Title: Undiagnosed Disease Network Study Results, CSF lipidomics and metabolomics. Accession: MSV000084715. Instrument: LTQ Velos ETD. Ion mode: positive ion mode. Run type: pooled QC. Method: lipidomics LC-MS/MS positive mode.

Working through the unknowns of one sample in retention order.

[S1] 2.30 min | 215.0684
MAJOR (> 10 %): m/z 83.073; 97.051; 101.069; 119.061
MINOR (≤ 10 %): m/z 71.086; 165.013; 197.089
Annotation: Low-mass fragments fit 119.061 C7H7N2+, 97.051 C3H5N4+, 71.086 C5H11+. Formula candidates: C9H7N6O+ (38% of fragment height). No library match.

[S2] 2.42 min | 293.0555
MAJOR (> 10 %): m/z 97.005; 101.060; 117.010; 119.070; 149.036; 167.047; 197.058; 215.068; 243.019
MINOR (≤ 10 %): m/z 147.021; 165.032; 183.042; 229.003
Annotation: Tentative composition C7H19O8P2+. Another ion of the same compound would help confirm this. (p = 0.64)

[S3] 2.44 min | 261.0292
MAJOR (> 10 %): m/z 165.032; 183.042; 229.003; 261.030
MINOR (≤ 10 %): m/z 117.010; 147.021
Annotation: Reads as metal adduct ion. (p = 0.72)

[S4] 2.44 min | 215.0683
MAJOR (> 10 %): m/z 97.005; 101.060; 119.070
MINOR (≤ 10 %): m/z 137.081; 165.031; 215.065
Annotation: Fragment formulas: 165.031 C5H10O4P+, 119.070 C5H11O3+, 101.060 C5H9O2+, 97.005 CH6O3P+. Tentative composition C6H16O6P+. Likely class: Organic phosphonic acids and derivatives. (p = 0.68)

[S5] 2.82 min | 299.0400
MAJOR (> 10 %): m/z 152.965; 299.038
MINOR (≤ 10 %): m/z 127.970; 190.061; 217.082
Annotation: Reads as inorganic or metal-containing ion. (p = 0.80)

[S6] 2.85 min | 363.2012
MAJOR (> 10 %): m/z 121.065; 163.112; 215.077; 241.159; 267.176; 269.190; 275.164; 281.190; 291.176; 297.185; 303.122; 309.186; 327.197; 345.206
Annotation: Low-mass fragments fit 163.112 C11H15O+, 121.065 C8H9O+. No confident formula. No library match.

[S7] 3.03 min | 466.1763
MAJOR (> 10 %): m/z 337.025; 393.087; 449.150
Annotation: Losses from the precursor: NH3 to 449.150. Formula candidates: C28H24N3O4+ (77% of fragment height). Under C28H24N3O4+: fragments: 449.150 C28H21N2O4+, 393.087 C24H13N2O4+. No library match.

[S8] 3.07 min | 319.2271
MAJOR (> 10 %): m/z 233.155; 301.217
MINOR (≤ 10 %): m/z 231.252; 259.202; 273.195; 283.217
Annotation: Losses from the precursor: H2O to 301.217. C20H31O3+; most likely C20H30O3 as [M+H]+. No structure assigned. (p = 0.77)

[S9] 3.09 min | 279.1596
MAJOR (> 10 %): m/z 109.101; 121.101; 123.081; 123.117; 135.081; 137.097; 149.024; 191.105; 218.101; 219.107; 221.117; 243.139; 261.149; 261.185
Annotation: Losses from the precursor: H2O to 261.149, 2 H2O to 243.139. Composition C16H23O4+; not identified further. (p = 0.91)

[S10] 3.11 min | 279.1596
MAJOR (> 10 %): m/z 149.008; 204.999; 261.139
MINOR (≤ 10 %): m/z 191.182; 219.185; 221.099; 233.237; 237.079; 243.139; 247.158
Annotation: Tentative composition C16H23O4+. This scan alone may not settle the call. Much of the strong signal is not assigned to this ion.

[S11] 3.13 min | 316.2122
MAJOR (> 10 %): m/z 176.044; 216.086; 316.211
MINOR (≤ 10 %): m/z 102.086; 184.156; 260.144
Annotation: [M+H]+ of C16H29NO5; best candidate, uncertain: COC(=O)CCC(=O)OCCN1C(C)(C)CC(O)CC1(C)C. This scan alone may not settle the call. (p = 0.60).
Chance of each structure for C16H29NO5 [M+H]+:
- COC(=O)CCC(=O)OCCN1C(C)(C)CC(O)CC1(C)C, p=0.60
- C=C(CC(=O)OC)OOCCN1C(C)(C)CC(O)CC1(C)C, p=0.05
- COC(=O)CCC(=O)OCCN1C(C)(C)CCC(O)C1(C)C, p=0.03
- not listed, p=0.32

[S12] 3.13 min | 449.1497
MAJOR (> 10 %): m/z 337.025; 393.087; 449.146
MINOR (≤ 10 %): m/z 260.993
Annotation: Losses from the precursor: C4H8 to 393.087. Formula candidates: C19H31O8P2+ (100% of fragment height). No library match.

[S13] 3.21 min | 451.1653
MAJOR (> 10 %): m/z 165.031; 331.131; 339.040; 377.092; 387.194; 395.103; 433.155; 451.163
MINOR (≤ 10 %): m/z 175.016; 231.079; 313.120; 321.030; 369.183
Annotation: Losses from the precursor: H2O to 433.155, C4H8 to 395.103. Formula candidates: C19H33O8P2+ (98% of fragment height). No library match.

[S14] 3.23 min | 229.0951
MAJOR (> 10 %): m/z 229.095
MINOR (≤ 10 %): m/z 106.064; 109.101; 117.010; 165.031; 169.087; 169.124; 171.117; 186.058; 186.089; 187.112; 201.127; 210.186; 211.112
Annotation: Losses from the precursor: HNCO to 186.089. Composition C11H14N2NaO2+; not identified further. Another ion of the same compound would help confirm this.

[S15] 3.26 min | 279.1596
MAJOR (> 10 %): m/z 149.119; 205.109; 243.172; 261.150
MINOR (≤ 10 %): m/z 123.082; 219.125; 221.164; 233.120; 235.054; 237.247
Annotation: Losses from the precursor: H2O to 261.150. Composition C16H23O4+; not identified further. This scan alone may not settle the call.

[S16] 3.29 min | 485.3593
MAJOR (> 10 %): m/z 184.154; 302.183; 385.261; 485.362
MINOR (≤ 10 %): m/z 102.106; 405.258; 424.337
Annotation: Composition C26H49N2O6+; not identified further. This scan alone may not settle the call.

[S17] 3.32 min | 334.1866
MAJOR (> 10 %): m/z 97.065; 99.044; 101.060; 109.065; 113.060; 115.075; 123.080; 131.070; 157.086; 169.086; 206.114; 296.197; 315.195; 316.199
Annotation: Tentative composition C15H28NO7+. The call may need more than this one scan. (p = 0.78)

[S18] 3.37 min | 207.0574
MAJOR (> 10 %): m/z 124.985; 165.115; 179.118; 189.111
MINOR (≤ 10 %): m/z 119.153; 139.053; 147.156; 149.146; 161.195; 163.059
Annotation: Composition C12H12ClO+; not identified further. This scan alone may not settle the call. Much of the strong signal is not assigned to this ion.

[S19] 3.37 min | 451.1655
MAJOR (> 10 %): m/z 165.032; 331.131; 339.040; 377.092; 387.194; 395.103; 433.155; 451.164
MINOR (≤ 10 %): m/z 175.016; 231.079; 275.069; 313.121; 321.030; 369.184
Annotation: Losses from the precursor: H2O to 433.155, C4H8 to 395.103. Formula candidates: C19H33O8P2+ (100% of fragment height). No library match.

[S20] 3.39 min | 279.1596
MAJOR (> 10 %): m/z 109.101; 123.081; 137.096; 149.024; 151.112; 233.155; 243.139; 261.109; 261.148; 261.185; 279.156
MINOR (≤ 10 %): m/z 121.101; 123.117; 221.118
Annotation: Losses from the precursor: 2 H2O to 243.139, CH2O2 to 233.155. Main product ions: 261.148 C16H21O3+, 149.024 C8H5O3+, 137.096 C9H13O+, 123.081 C8H11O+. C16H23O4+; most likely C16H22O4 as [M+H]+. No structure assigned. Likely class: Benzene and substituted derivatives. (p = 0.95).
Chance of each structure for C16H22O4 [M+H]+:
- Dibutyl phthalate, CCCCOC(=O)c1ccccc1C(=O)OCCCC, p=0.13
- Octyl hydrogen phthalate, CCCCCCCCOC(=O)c1ccccc1C(=O)O, p=0.05
- not listed, p=0.82

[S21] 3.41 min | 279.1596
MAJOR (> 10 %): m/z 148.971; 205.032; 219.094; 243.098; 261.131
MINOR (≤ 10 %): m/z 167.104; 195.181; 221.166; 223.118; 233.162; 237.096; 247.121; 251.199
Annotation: Composition C16H23O4+; not identified further. This scan alone may not settle the call. Much of the strong signal is not assigned to this ion.

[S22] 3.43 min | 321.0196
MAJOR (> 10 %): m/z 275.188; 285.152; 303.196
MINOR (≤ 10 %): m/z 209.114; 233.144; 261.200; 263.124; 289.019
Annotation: Composition C15H11Cl2N2O2+; not identified further. This scan alone may not settle the call. Much of the strong signal is not assigned to this ion.

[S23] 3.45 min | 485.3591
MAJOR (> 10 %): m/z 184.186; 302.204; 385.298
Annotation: Tentative composition C26H49N2O6+. This scan alone may not settle the call. Much of the strong signal is not assigned to this ion.

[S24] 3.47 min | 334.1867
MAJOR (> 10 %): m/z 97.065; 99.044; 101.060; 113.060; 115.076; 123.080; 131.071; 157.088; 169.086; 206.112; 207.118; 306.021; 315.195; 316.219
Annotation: C15H28NO7+; most likely C15H24O7 as [M+NH4]+. No structure assigned. This scan alone may not settle the call. (p = 0.72)

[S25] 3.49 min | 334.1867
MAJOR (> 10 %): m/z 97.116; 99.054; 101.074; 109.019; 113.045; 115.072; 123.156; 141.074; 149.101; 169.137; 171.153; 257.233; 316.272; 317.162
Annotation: Tentative composition C15H28NO7+. This scan alone may not settle the call. Much of the strong signal is not assigned to this ion.

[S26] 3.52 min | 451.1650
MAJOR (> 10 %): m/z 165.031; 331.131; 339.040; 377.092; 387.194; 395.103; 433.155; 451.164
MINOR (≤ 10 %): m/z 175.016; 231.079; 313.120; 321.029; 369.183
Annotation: Losses from the precursor: H2O to 433.155, C4H8 to 395.103. Formula candidates: C19H33O8P2+ (100% of fragment height). The first would be C19H32O8P2 as [M+H]+. Under C19H33O8P2+: main product ions: 433.155 C19H31O7P2+, 395.103 C15H25O8P2+, 377.092 C15H23O7P2+, 369.183 C19H30O5P+, 339.040 C11H17O8P2+, 165.031 C5H10O4P+. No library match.

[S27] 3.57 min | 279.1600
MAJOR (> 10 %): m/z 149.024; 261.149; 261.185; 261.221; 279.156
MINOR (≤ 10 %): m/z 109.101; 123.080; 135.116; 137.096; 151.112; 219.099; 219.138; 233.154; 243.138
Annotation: Losses from the precursor: H2O to 261.149, 2 H2O to 243.138, CH2O2 to 233.154. Main product ions: 261.149 C16H21O3+, 243.138 C16H19O2+, 233.154 C15H21O2+, 149.024 C8H5O3+, 137.096 C9H13O+, 109.101 C8H13+. C16H23O4+; most likely C16H22O4 as [M+H]+. No structure assigned. (p = 0.83).
Chance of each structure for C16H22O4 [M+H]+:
- Dibutyl phthalate, CCCCOC(=O)c1ccccc1C(=O)OCCCC, p=0.20
- Octyl hydrogen phthalate, CCCCCCCCOC(=O)c1ccccc1C(=O)O, p=0.04
- not listed, p=0.76

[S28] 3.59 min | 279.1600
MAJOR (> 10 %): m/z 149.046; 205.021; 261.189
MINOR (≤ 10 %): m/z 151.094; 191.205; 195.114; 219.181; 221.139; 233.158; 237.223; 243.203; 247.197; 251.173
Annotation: Composition C16H23O4+; not identified further. This scan alone may not settle the call. Much of the strong signal is not assigned to this ion.

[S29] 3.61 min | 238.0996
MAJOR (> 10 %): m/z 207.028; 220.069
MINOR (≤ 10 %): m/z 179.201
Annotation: Composition C13H17ClNO+; not identified further. This scan alone may not settle the call. Much of the strong signal is not assigned to this ion.
